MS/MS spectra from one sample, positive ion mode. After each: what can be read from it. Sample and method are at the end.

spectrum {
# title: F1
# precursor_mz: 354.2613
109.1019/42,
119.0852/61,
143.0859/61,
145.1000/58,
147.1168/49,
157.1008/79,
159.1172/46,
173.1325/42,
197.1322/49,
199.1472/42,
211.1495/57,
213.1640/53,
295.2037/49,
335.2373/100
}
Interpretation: Fragments with one fitting formula: 147.1168 C11H15+, 143.0859 C11H11+, 119.0852 C9H11+. RT = 319 s

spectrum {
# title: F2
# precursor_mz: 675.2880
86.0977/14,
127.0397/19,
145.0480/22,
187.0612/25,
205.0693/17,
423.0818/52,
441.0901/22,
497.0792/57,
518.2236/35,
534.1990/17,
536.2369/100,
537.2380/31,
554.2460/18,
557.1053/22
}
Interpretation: No annotation. RT = 254 s

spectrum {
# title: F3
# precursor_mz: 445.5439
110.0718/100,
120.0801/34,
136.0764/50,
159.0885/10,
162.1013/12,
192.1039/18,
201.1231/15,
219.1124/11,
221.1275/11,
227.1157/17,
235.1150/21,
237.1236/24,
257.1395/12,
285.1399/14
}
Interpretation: Fragments with one fitting formula: 110.0718 C5H8N3+. Possible markers: 110.0718 (histidine immonium). RT = 228 s

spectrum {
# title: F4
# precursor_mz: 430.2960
157.1039/12,
158.0818/18 = C7H12NO3+ (*C(C)CCC(=O)NCC(=O)O),
159.1163/13 = C12H15+,
199.1479/15 = C15H19+,
209.1332/23 = C16H17+,
213.1611/9,
227.1423/12 = C16H19O+,
227.1788/10 = C17H23+,
319.2402/25,
337.2565/25,
338.2599/14 = C24H34O+•,
412.2848/42 = C26H38NO3+,
413.2880/12,
430.2938/100 = C26H40NO4+ (precursor)
}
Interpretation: [M+H-2H2O]+ of C26H43NO6, probably glycocholic acid, CC(CCC(=O)NCC(=O)O)C1CCC2C3C(O)CC4CC(O)CCC4(C)C3CC(O)C12C. RT = 296 s.
Candidates for C26H43NO6 [M+H-2H2O]+, with the chance of each: glycocholic acid, CC(CCC(=O)NCC(=O)O)C1CCC2C3C(O)CC4CC(O)CCC4(C)C3CC(O)C12C, p=0.81; not listed, p=0.19

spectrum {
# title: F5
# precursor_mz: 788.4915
185.1658/25 = C10H21N2O+,
213.1601/64 = C11H21N2O2+,
229.1559/100,
233.1662/17,
261.1629/18,
263.1381/12 = C12H17N5O2+•,
316.1851/36 = C12H24N6O4+•,
326.2444/40 = C17H32N3O3+,
330.1820/15 = C18H24N3O3+,
348.1930/21,
413.2444/20,
560.3444/35 = C29H46N5O6+,
561.3480/14,
788.4850/25 = C40H66N7O9+ (precursor)
}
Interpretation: Likely formula C40H65N7O9 ([M+H]+, ion C40H66N7O9+). RT = 263 s

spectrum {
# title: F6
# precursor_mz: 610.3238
120.0814/100 = C8H10N+,
207.1118/20 = C9H13N5O+•,
217.0969/13 = C12H13N2O2+,
229.1568/21 = C14H19N3+•,
235.1083/24 = C12H15N2O3+,
303.1707/11 = C17H23N2O3+,
359.1614/20 = C19H23N2O5+,
364.1672/48 = C23H24O4+•,
382.1773/17 = C21H24N3O4+,
462.2713/12 = C23H36N5O5+,
488.3210/14,
570.2432/75,
571.2452/16,
588.2498/20
}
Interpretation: Best ion formula, uncertain: C32H44N5O7+. RT = 252 s.
Candidates for C32H43N5O7 [M+H]+, with the chance of each: CC(C)CC(NC(=O)C(Cc1ccccc1)NC(=O)C(CO)NC(=O)C(N)Cc1ccccc1)C(=O)N1CCCC1C(=O)O (in silico), p=0.12; not listed, p=0.88

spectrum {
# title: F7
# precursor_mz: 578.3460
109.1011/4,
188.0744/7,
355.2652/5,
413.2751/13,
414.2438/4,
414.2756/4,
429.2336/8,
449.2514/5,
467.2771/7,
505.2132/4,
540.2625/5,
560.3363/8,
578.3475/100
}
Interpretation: [M+Na]+ of C33H49NO6; best candidate, uncertain: Phe-CA, CC(CCC(=O)NC(Cc1ccccc1)C(=O)O)C1CCC2C3C(O)CC4CC(O)CCC4(C)C3CC(O)C12C. RT = 345 s

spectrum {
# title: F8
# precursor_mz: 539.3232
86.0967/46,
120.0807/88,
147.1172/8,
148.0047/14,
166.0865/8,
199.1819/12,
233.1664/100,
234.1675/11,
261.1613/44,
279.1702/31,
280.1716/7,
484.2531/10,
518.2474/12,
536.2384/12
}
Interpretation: Fragments with one fitting formula: 166.0865 C9H12NO2+, 147.1172 C11H15+, 120.0807 C8H10N+, 86.0967 C5H12N+. Possible markers: 120.0807 (phenylalanine immonium), 86.0967 (leucine or isoleucine immonium). RT = 265 s

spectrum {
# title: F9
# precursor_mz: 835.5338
337.2532/3,
355.2639/73 = C24H35O2+,
356.2673/20,
357.2707/3,
373.2742/72 = C24H37O3+,
374.2781/18,
375.2807/3,
391.2849/6 = C24H39O4+,
426.3217/22,
427.3250/6,
431.2775/100 = C24H40NaO5+,
432.2811/18,
449.2884/5 = C24H42NaO6+,
817.5820/3
}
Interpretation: Best ion formula, uncertain: C48H76NaO10+. A better scan would help confirm this. RT = 321 s.
Candidates for C24H38O5 [2M+Na]+, with the chance of each: 7-Ketodeoxycholic acid, CC(CCC(=O)O)C1CCC2C3C(=O)CC4CC(O)CCC4(C)C3CC(O)C12C, p=0.21; not listed, p=0.79

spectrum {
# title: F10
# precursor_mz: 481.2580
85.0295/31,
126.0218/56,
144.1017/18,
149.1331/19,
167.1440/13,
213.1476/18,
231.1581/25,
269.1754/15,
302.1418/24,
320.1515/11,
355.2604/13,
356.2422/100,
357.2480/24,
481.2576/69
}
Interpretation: Likely formula C21H40N2O8S ([M+H]+, ion C21H41N2O8S+). RT = 227 s

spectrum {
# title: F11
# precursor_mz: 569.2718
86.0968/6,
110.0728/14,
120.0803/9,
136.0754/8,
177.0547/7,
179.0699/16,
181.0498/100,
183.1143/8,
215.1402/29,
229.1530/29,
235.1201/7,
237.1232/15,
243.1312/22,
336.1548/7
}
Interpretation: Fragments with one fitting formula: 136.0754 C8H10NO+, 86.0968 C5H12N+. RT = 226 s

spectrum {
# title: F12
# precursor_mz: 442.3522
85.0287/11 = C4H5O2+,
119.0843/9,
121.1015/9 = C9H13+,
133.1007/9 = C10H13+,
135.1160/12 = C10H15+,
147.1159/18,
175.1472/12,
189.1648/30 = C14H21+,
190.1683/9,
191.1790/31 = C14H23+,
192.1844/9,
203.1797/100 = C15H23+,
204.1839/21,
442.3507/12 = C25H48NO5+ (precursor)
}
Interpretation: Best ion formula, uncertain: C25H48NO5+. RT = 385 s

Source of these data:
Species: Acinonyx jubatus
Mass spectrometer: maXis
Preparation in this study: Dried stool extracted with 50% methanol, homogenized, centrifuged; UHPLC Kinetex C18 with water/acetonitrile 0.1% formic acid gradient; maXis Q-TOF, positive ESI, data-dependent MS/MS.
Health: healthy
Treatment: pre-transition diet
Material: feces
Study: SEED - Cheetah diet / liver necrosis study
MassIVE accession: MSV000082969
